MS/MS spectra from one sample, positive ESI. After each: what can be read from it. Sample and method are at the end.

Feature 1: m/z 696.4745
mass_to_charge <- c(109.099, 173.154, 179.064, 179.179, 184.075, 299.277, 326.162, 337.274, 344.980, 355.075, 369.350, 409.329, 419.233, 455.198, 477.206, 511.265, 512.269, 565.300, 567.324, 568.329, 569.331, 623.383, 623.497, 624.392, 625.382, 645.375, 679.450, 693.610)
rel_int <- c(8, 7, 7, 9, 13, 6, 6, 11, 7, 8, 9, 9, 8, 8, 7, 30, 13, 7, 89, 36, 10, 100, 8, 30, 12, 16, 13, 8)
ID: Ion formula probably C42H67NO5P+. Class: Organic phosphoric acids and derivatives. It comes off at 724 s.
Annotated peaks: 173.154: C10H21O2+ | 179.179: C13H23+ | 369.350: C27H45+ | 419.233: C24H36O4P+ | 455.198: C26H32O5P+ | 567.324: C34H48O5P+ | 623.383: C38H56O5P+ | 679.450: C42H64O5P+

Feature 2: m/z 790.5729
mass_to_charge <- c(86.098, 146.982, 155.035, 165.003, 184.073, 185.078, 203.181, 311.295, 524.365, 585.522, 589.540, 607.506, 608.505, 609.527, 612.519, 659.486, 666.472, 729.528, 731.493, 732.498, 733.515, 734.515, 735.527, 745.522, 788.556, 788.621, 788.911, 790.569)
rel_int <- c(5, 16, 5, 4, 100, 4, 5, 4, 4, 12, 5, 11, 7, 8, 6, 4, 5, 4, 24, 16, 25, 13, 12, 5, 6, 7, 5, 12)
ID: Ion formula probably C46H81NO7P+. It comes off at 722 s.
Annotated peaks: 203.181: C15H23+ | 585.522: C39H69O3+ | 609.527: C41H69O3+ | 731.493: C43H72O7P+ | 732.498: C42H71NO7P+ | 733.515: C43H74O7P+ | 734.515: C42H73NO7P+ | 735.527: C43H76O7P+ | 745.522: C44H74O7P+ | 790.569: C46H81NO7P+ precursor

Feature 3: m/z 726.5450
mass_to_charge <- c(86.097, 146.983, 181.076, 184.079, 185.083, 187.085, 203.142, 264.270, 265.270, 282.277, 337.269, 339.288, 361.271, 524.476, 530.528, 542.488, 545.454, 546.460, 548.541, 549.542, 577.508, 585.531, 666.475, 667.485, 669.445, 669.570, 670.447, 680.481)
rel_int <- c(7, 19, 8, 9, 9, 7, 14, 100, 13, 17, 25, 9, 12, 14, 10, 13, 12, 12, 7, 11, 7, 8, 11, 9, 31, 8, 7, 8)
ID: Ion formula probably C41H77NO7P+. A better scan would help confirm this. It comes off at 720 s.
Annotated peaks: 86.097: C5H12N+ | 146.983: C4H4O4P+ | 203.142: C14H19O+ | 264.270: C18H34N+ | 282.277: C18H36NO+ | 339.288: C21H39O3+ | 361.271: C23H37O3+ | 530.528: C36H68NO+ | 545.454: C35H61O4+ | 546.460: C31H65NO4P+ | 548.541: C36H70NO2+ | 549.542: C40H69+

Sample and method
Species: Homo sapiens
Instrument: maXis
Preparation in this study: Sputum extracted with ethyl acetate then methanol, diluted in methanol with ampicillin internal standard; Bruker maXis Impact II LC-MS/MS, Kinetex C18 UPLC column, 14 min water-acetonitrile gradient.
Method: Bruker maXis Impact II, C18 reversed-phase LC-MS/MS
Material: sputum
Extract: ethyl acetate and methanol
Clinical group: cystic fibrosis
Dataset: Longitudinal CF Sputum Samples
Accession: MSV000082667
